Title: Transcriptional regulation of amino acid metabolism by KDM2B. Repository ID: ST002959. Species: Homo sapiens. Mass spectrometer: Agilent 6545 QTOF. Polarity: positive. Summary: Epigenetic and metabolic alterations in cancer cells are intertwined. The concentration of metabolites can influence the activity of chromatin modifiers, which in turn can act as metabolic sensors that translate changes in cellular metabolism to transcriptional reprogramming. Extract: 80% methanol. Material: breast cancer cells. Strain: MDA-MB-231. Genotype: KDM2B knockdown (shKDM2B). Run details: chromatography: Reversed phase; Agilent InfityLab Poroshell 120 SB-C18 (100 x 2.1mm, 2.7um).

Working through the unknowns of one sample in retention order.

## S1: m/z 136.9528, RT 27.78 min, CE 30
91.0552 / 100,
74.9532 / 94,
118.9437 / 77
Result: Likely iron adduct ion: FeCH5O4+. A better scan would help confirm this. Estimated probability 0.93.

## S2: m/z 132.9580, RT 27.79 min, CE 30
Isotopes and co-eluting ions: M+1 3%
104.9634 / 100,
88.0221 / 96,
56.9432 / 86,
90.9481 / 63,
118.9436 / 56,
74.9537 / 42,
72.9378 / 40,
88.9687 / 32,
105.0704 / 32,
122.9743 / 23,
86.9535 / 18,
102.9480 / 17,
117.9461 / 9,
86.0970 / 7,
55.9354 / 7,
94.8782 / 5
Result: Reads as inorganic or metal-containing ion. Estimated probability 0.80.

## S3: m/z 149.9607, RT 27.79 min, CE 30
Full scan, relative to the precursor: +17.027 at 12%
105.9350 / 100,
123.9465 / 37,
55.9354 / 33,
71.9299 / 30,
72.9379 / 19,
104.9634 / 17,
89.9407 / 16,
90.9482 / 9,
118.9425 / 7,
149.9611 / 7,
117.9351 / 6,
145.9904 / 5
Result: Reads as inorganic or metal-containing ion. Estimated probability 0.80.
